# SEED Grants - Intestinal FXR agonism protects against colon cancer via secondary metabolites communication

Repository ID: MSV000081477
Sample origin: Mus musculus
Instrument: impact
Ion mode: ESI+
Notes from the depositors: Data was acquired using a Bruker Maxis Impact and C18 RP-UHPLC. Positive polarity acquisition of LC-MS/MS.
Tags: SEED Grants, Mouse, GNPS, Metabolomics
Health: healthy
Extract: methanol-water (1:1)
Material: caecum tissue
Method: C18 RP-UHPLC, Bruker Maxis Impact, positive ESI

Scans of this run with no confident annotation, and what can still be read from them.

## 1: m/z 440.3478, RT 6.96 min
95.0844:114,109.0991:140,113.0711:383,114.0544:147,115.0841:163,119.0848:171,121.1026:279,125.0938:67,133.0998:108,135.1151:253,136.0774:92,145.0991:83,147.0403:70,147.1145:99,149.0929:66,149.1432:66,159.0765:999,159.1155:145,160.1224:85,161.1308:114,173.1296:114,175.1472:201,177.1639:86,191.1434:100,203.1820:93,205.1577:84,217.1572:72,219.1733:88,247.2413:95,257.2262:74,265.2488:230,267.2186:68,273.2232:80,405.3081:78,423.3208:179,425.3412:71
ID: Likely formula C24H45N3O4 ([M+H]+, ion C24H46N3O4+). Estimated probability 0.90.
Assigned peaks: 423.3208 = C24H43N2O4+; 405.3081 = C24H41N2O3+; 247.2413 = C18H31+; 219.1733 = C15H23O+; 217.1572 = C15H21O+; 205.1577 = C14H21O+; 191.1434 = C13H19O+; 177.1639 = C13H21+; 175.1472 = C13H19+; 159.1155 = C12H15+; 159.0765 = C6H11N2O3+; 147.0403 = C4H7N2O4+; 119.0848 = C9H11+; 114.0544 = C5H8NO2+; 113.0711 = C5H9N2O+; 95.0844 = C7H11+

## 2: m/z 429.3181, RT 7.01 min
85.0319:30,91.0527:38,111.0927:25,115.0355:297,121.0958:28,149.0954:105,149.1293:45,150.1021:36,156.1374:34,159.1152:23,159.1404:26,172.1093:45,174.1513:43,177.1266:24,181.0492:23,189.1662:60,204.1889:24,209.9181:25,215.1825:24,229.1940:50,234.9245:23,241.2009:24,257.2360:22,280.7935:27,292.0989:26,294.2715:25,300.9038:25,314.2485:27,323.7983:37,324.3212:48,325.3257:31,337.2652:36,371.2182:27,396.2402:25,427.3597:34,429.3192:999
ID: Ion formula probably C22H46NaO6+. Estimated probability 0.52.
Assigned peaks: 429.3192 = precursor; 229.1940 = C17H25+; 177.1266 = C12H17O+; 149.0954 = C10H13O+; 115.0355 = C3H8NaO3+

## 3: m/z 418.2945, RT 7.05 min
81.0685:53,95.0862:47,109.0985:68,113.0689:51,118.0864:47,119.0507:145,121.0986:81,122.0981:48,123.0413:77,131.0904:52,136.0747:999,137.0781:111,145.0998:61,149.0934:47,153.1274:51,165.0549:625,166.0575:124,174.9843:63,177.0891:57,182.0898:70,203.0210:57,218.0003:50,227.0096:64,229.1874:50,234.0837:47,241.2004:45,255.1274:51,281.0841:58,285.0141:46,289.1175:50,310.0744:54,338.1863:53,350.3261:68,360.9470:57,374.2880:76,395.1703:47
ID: Likely the lipid FA 16:1 amide of tyrosine (C25H39NO4, [M+H]+). Estimated probability 0.76.
Assigned peaks: 165.0549 = C9H9O3+; 153.1274 = C10H17O+; 145.0998 = C11H13+; 136.0747 = C8H10NO+; 118.0864 = C5H12NO2+; 95.0862 = C7H11+
